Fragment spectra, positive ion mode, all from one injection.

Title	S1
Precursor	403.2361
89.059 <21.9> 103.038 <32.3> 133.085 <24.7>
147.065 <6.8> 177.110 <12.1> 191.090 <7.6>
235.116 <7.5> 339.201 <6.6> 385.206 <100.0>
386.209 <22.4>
Probably not a sample metabolite as such: magnesium adduct ion, MgC14H36N4O6Na+. Confidence 0.73. Observed at 157 s.

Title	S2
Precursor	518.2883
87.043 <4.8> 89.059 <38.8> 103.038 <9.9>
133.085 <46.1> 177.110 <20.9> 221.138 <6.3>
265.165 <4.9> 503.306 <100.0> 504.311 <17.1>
Low-mass fragments fit 103.038 C4H7O3+, 89.059 C4H9O2+. Formula: undetermined. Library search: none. Observed at 174 s.

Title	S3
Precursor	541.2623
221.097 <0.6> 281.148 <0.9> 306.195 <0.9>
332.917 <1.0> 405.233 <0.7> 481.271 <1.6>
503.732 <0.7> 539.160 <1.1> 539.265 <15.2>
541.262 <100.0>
Best ion formula, uncertain: C22H46KO12+. Another ion of the same compound would help confirm this. Observed at 172 s.

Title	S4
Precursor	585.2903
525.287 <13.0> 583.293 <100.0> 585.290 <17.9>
Best ion formula, uncertain: C24H50KO13+. This scan alone may not settle the call. Some main peaks are unassigned, so the spectrum may be mixed. Observed at 179 s.

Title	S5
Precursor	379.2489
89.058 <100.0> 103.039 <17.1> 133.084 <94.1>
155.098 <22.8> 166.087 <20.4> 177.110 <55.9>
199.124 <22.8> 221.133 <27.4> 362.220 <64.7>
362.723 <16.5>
Best ion formula, uncertain: C22H35O5+. This scan alone may not settle the call. Observed at 194 s.

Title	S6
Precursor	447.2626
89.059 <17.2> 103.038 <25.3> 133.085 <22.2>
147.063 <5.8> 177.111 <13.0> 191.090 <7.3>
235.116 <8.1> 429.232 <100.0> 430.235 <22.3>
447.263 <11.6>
Low-mass fragments fit 103.038 C4H7O3+, 89.059 C4H9O2+. Formula: undetermined. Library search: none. Observed at 163 s.

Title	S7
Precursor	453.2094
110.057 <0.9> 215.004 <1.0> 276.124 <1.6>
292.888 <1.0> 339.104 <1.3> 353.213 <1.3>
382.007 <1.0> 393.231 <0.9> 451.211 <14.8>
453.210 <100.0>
Best ion formula, uncertain: C24H31F2O6+. This scan alone may not settle the call. Observed at 160 s.

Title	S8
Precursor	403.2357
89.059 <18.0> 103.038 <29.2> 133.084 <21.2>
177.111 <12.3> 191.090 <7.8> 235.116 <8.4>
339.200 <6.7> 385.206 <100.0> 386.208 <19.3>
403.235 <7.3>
Probably not a sample metabolite as such: magnesium adduct ion, MgC14H36N4O6Na+. Confidence 0.73. Observed at 155 s.

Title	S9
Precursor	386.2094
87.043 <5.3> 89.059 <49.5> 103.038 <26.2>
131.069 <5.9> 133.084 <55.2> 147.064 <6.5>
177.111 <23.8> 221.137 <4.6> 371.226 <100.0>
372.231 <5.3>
Probably not a sample metabolite as such: magnesium adduct ion, MgC13H34N2O9+. Confidence 0.74. Observed at 156 s.

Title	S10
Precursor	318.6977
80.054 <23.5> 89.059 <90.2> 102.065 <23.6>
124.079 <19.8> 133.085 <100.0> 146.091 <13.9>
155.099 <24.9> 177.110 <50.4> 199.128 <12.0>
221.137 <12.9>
Low-mass fragments fit 102.065 C3H8N3O+, 89.059 C4H9O2+. Formula: undetermined. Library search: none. Observed at 188 s.

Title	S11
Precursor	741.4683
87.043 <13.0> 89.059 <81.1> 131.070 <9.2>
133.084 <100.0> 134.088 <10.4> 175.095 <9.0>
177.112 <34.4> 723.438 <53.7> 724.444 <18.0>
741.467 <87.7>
Low-mass fragments fit 89.059 C4H9O2+, 87.043 C4H7O2+. Formula: undetermined. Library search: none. Observed at 193 s.

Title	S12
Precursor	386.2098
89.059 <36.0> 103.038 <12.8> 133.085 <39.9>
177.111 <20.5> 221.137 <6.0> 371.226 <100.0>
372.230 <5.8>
Probably not a sample metabolite as such: magnesium adduct ion, MgC13H34N2O9+. This scan alone may not settle the call. Confidence 0.73. Observed at 155 s.

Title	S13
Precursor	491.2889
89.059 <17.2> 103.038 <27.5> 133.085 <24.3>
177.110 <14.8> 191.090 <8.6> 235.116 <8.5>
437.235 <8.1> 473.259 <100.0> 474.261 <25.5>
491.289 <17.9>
Best ion formula, uncertain: C28H44O5P+. This spectrum alone may not be enough to confirm it. Observed at 169 s.

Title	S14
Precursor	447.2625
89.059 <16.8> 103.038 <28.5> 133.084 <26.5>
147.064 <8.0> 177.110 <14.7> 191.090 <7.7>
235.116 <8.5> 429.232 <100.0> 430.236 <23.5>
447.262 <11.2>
Low-mass fragments fit 103.038 C4H7O3+, 89.059 C4H9O2+. Formula: undetermined. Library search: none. Observed at 164 s.

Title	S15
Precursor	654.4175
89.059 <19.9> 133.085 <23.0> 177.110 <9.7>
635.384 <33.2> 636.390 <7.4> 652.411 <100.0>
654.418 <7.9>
Tentatively HO-PEG14-OH, OCCOCCOCCOCCOCCOCCOCCOCCOCCOCCOCCOCCOCCOCCO (C28H58O15, [M+NH4]+). What was isolated is the M+2 isotope of that ion. Confidence 0.70. Observed at 187 s.

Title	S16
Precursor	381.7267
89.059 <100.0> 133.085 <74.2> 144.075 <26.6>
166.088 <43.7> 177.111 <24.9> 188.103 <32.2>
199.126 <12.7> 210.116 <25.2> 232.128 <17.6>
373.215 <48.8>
Low-mass fragments fit 89.059 C4H9O2+. Formula: undetermined. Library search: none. Observed at 194 s.

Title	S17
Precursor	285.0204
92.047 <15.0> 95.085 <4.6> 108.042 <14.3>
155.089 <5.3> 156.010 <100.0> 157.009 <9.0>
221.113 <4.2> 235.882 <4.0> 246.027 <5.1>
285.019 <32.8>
[M+H]+ of C10H9ClN4O2S; probably Sulfachloropyridazine, Nc1ccc(S(=O)(=O)Nc2ccc(Cl)nn2)cc1 or a near isomer. Likely class: Benzene and substituted derivatives. This scan alone may not settle the call. Confidence 0.81. Observed at 171 s.
Annotated peaks: 156.010: C4H4N4OS+•; 285.019: C10H10ClN4O2S+ (precursor)
Structure candidates for C10H9ClN4O2S [M+H]+, most likely first: Sulfaclozine, Nc1ccc(S(=O)(=O)Nc2cncc(Cl)n2)cc1: 30%; Sulfachloropyridazine, Nc1ccc(S(=O)(=O)Nc2ccc(Cl)nn2)cc1: 23%; sulfachlorpyrazine, Nc1ccc(S(=O)(=O)Nc2cnc(Cl)cn2)cc1: 3%; not listed: 44%

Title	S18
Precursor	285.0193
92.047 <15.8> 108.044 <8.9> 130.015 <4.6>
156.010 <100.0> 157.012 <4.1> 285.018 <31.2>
[M+H]+ of C10H9ClN4O2S; probably Sulfachloropyridazine, Nc1ccc(S(=O)(=O)Nc2ccc(Cl)nn2)cc1 or a near isomer. Likely class: Benzene and substituted derivatives. This scan alone may not settle the call. Confidence 0.76. Observed at 172 s.
Annotated peaks: 108.044: C6H6NO+; 156.010: C6H6NO2S+; 285.018: C10H10ClN4O2S+ (precursor)
Structure candidates for C10H9ClN4O2S [M+H]+, most likely first: Sulfaclozine, Nc1ccc(S(=O)(=O)Nc2cncc(Cl)n2)cc1: 30%; Sulfachloropyridazine, Nc1ccc(S(=O)(=O)Nc2ccc(Cl)nn2)cc1: 21%; sulfachlorpyrazine, Nc1ccc(S(=O)(=O)Nc2cnc(Cl)cn2)cc1: 3%; not listed: 46%

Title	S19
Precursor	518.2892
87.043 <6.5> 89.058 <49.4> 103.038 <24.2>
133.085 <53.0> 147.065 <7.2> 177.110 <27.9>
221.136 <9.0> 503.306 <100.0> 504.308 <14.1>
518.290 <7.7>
Low-mass fragments fit 103.038 C4H7O3+, 89.058 C4H9O2+, 87.043 C4H7O2+. Formula: undetermined. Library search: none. Observed at 175 s.

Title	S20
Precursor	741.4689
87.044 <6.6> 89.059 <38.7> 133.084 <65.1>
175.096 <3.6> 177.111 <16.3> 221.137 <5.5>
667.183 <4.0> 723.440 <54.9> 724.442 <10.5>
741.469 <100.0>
Low-mass fragments fit 89.059 C4H9O2+, 87.044 C4H7O2+. Formula: undetermined. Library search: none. Observed at 195 s.

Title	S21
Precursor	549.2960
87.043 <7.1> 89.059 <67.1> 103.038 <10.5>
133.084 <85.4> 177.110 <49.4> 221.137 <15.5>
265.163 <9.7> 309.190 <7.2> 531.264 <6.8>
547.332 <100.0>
Low-mass fragments fit 103.038 C4H7O3+, 89.059 C4H9O2+, 87.043 C4H7O2+. Formula: undetermined. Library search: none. Observed at 177 s.

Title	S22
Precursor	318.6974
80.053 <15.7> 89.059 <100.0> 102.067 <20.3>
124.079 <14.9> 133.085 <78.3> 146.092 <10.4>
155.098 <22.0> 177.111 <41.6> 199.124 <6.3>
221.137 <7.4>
Low-mass fragments fit 89.059 C4H9O2+. Formula: undetermined. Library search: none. Observed at 186 s.

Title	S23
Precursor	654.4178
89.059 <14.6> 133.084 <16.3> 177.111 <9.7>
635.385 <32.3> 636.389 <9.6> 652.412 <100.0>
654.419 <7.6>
Likely HO-PEG14-OH, OCCOCCOCCOCCOCCOCCOCCOCCOCCOCCOCCOCCOCCOCCO (C28H58O15, [M+NH4]+). What was isolated is the M+2 isotope of that ion. Confidence 0.71. Observed at 186 s.

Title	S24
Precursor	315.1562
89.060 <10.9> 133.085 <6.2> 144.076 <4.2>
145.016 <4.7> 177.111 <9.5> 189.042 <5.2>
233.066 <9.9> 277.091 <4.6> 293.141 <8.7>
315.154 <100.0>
Low-mass fragments fit 144.076 C5H10N3O2+, 89.060 C4H9O2+. Formula: undetermined. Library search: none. Observed at 183 s.

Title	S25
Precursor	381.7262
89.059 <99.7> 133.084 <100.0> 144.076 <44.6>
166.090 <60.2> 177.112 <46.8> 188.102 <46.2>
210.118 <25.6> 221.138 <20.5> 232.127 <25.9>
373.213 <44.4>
Low-mass fragments fit 144.076 C5H10N3O2+, 89.059 C4H9O2+. Formula: undetermined. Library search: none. Observed at 193 s.

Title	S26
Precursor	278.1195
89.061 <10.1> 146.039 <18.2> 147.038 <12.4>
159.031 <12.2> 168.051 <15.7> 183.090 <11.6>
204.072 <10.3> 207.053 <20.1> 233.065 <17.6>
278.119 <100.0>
Formula: undetermined. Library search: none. Observed at 174 s.

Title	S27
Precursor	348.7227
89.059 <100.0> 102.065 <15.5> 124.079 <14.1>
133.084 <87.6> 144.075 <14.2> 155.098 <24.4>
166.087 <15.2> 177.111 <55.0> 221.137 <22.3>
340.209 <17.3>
Low-mass fragments fit 89.059 C4H9O2+. Formula: undetermined. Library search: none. Observed at 191 s.

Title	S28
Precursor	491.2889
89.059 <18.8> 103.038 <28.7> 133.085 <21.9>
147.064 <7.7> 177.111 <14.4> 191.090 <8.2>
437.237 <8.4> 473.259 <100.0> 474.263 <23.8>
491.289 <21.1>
Best ion formula, uncertain: C28H44O5P+. This spectrum alone may not be enough to confirm it. Observed at 168 s.

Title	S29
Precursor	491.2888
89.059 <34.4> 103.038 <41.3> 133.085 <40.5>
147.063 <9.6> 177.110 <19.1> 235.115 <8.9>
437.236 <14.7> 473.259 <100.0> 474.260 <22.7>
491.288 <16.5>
Best ion formula, uncertain: C28H44O5P+. This spectrum alone may not be enough to confirm it. Observed at 168 s.

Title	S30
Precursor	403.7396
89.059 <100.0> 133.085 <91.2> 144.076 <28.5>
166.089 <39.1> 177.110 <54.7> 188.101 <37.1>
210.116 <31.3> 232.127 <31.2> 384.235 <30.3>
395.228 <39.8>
Low-mass fragments fit 144.076 C5H10N3O2+, 89.059 C4H9O2+. Formula: undetermined. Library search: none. Observed at 196 s.

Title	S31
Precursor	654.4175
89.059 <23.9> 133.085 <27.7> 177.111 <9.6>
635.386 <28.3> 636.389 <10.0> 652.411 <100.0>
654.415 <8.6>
Likely HO-PEG14-OH, OCCOCCOCCOCCOCCOCCOCCOCCOCCOCCOCCOCCOCCOCCO (C28H58O15, [M+NH4]+). Likely class: Organooxygen compounds. What was isolated is the M+2 isotope of that ion. Confidence 0.76. Observed at 185 s.

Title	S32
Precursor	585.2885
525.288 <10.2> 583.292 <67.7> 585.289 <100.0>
Best ion formula, uncertain: C24H50KO13+. This scan alone may not settle the call. Observed at 178 s.

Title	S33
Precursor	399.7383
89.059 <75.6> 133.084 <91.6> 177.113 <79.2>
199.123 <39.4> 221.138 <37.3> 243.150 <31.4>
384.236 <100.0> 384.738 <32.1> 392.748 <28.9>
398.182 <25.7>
Low-mass fragments fit 89.059 C4H9O2+. Formula: undetermined. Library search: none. Observed at 197 s.

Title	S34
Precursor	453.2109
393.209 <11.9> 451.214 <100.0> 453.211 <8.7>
Best ion formula, uncertain: C18H38KO10+. Another ion of the same compound would help confirm this. Some main peaks are unassigned, so the spectrum may be mixed. Observed at 162 s.

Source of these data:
Species: Homo sapiens
Acquired on: maXis
Study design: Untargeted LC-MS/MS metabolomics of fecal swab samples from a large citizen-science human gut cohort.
Clinical group: healthy
Extract: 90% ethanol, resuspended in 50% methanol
Material: feces
Data set: AmericanGut3K dataset
Repository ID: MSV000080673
